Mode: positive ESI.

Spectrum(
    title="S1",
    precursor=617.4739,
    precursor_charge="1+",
    peakList=[(319.225,6),(335.220,13),(337.235,159,"C18H34NaO4+"),(339.250,188,"C18H36NaO4+"),(617.475,999,"C36H66NaO6+ precursor")]
)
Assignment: Ion formula probably C36H66NaO6+. (p = 0.68). Eluted at 8.6 min.

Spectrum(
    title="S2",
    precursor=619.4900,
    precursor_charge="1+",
    peakList=[(217.081,9),(337.235,55,"C18H34NaO4+"),(338.239,42),(339.250,389,"C18H36NaO4+"),(340.254,26),(341.257,11),(601.419,23),(619.491,999,"C36H68NaO6+ precursor")]
)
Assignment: Ion formula probably C36H68NaO6+. This scan alone may not settle the call. (p = 0.86). Eluted at 8.6 min.

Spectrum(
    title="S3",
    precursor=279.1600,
    peakList=[(95.085,562,"C7H11+"),(109.101,378,"C8H13+"),(121.101,80,"C9H13+"),(123.117,314,"C9H15+"),(135.117,124,"C10H15+"),(137.133,383,"C10H17+"),(147.117,72,"C11H15+"),(149.023,999,"C8H5O3+"),(149.132,83,"C11H17+"),(151.148,193,"C11H19+"),(159.117,76,"C12H15+"),(173.132,196,"C13H17+"),(177.127,73,"C12H17O+"),(179.144,68,"C12H19O+"),(181.122,91,"C11H17O2+ (C5H6O2 lost)"),(187.149,98,"C14H19+ (C2H4O4 lost)"),(191.143,117,"C13H19O+ (C3H4O3 lost)"),(195.138,155,"C12H19O2+ (C4H4O2 lost)"),(209.154,218,"C13H21O2+ (C3H2O2 lost)"),(223.169,110,"C14H23O2+ (C2O2 lost)"),(243.210,142),(261.221,324)]
)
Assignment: Likely formula C16H22O4 ([M+H]+, ion C16H23O4+). Likely class: Benzene and substituted derivatives. (p = 0.96). Eluted at 8.7 min.
Chance of each structure for C16H22O4 [M+H]+: Dibutyl phthalate, CCCCOC(=O)c1ccccc1C(=O)OCCCC: 0.30; Diisobutyl phthalate, CC(C)COC(=O)c1ccccc1C(=O)OCC(C)C: 0.10; MEHP, CCCCC(CC)COC(=O)c1ccccc1C(=O)O: 0.04; something else: 0.56

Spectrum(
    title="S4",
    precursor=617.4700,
    peakList=[(335.219,10,"C18H32NaO4+"),(337.235,111,"C18H34NaO4+"),(339.250,143,"C18H36NaO4+"),(617.475,999,"C36H66NaO6+ precursor")]
)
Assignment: Ion formula probably C36H66NaO6+. (p = 0.68). Eluted at 8.8 min.

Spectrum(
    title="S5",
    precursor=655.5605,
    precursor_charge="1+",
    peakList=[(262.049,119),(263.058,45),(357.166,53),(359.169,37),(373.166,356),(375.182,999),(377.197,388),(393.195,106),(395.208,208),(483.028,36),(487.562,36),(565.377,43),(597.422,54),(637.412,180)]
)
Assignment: Ion formula probably C38H75N2O6+. This scan alone may not settle the call. Eluted at 8.7 min.

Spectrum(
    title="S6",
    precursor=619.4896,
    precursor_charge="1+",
    peakList=[(337.235,46,"C18H34NaO4+"),(338.239,28),(339.250,684,"C18H36NaO4+"),(340.253,15),(619.491,999,"C36H68NaO6+ precursor")]
)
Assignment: Ion formula probably C36H68NaO6+. (p = 0.61). Eluted at 8.8 min.

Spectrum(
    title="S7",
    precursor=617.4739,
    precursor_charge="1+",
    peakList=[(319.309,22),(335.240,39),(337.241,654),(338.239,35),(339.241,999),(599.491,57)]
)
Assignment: Ion formula probably C36H66NaO6+. This scan alone may not settle the call. Eluted at 8.6 min.

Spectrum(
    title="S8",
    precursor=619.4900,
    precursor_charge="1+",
    peakList=[(337.273,98,"C21H37O3+"),(338.268,83),(339.268,999,"C24H35O+"),(340.255,128),(341.245,26),(601.510,120)]
)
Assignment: Ion formula probably C36H68NaO6+. This scan alone may not settle the call. (p = 0.87). Eluted at 8.6 min.

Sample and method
Organism or sample type: Homo sapiens
Instrument: LTQ Velos ETD
Material: blood plasma
Clinical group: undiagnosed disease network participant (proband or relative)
Method: LC-MS/MS lipidomics, positive mode
Data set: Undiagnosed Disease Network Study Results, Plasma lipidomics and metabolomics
